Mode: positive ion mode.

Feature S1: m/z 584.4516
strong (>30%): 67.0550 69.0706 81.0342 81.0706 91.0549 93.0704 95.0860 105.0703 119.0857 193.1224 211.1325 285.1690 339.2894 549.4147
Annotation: Losses from the precursor: H2O + NH3 to 549.4147. By mass alone: 119.0857 C9H11+, 105.0703 C8H9+, 95.0860 C7H11+, 93.0704 C7H9+, 91.0549 C7H7+. Often a marker: 91.0549 (benzyl or tropylium); isomers are possible. No formula scored well. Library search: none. Energy setting: 27.5.

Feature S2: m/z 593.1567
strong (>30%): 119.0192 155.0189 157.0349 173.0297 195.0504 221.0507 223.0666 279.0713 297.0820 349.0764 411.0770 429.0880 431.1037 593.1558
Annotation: Possibly a dimer of the ion at 297.0820. Losses from the precursor: C6H10O5 to 431.1037. No formula scored well. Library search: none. Energy setting: 27.5.

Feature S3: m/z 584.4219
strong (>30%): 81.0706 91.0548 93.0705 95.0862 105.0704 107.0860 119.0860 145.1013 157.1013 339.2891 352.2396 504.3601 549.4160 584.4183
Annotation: By mass alone: 157.1013 C12H13+, 145.1013 C11H13+, 119.0860 C9H11+, 107.0860 C8H11+, 105.0704 C8H9+, 95.0862 C7H11+, 93.0705 C7H9+, 91.0548 C7H7+. Often a marker: 91.0548 (benzyl or tropylium); isomers are possible. No formula scored well. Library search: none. Energy setting: 27.5.

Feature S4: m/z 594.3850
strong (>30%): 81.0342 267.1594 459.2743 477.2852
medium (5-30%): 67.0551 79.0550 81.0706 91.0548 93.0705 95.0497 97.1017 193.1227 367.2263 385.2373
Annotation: By mass alone: 97.1017 C7H13+, 95.0497 C6H7O+, 93.0705 C7H9+, 91.0548 C7H7+. Often a marker: 91.0548 (benzyl or tropylium); isomers are possible. No formula scored well. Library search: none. Energy setting: 27.5.

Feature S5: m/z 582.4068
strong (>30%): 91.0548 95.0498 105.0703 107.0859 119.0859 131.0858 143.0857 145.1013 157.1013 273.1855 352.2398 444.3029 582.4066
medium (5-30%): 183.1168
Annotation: By mass alone: 157.1013 C12H13+, 145.1013 C11H13+, 143.0857 C11H11+, 131.0858 C10H11+, 119.0859 C9H11+, 107.0859 C8H11+, 105.0703 C8H9+, 95.0498 C6H7O+, 91.0548 C7H7+. Often a marker: 91.0548 (benzyl or tropylium); isomers are possible. No formula scored well. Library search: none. Energy setting: 27.5.

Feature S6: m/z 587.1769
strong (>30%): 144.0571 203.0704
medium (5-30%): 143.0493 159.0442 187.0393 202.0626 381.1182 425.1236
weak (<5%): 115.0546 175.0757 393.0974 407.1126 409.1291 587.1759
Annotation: Tentative formulas, best first: C29H31O13+ (95% of fragment height). Top candidate: [M+H]+ of C29H30O13. Assuming C29H31O13+: main product ions: 425.1236 C23H21O8+, 407.1126 C23H19O7+, 381.1182 C18H21O9+, 203.0704 C12H11O3+, 187.0393 C11H7O3+, 175.0757 C11H11O2+, 159.0442 C10H7O2+, 143.0493 C10H7O+, 115.0546 C9H7+. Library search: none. Energy setting: 27.5.

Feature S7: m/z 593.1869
strong (>30%): 91.0549 [C7H7+] 119.0495 [C8H7O+] 147.0442 [C9H7O2+] 189.0548 [C11H9O3+]
medium (5-30%): 129.0339 [C9H5O+] 145.0288 [C9H5O2+] 159.0440 [C10H7O2+] 161.0591 [C10H9O2+] 175.0389 [C10H7O3+] 177.0549 [C10H9O3+] 193.0498 [C10H9O4+] 205.0498 [C11H9O4+] 207.0652 [C11H11O4+] 381.0979 [C21H17O7+]
Annotation: Ion C28H33O14+, likely [M+H]+ of C28H32O14; structure open. Class: Prenol lipids. Energy setting: 27.5.

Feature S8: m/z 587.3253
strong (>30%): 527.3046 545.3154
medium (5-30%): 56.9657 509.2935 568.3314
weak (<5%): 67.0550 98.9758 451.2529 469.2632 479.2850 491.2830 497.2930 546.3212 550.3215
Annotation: Losses from the precursor: C2H2O to 545.3154, C2H4O2 to 527.3046. Tentative formulas, best first: C30H51O9S+ (69% of fragment height). Assuming C30H51O9S+: assigned ions: 545.3154 C28H49O8S+, 527.3046 C28H47O7S+, 509.2935 C28H45O6S+, 497.2930 C27H45O6S+. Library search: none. Energy setting: 27.5.

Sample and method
Organism listed for the study: Gardenia jasminoides
Mass spectrometer: Q Exactive
Data set: Reference metabolome of Gardenia jasminoides, several tissues, redundant spectra removed
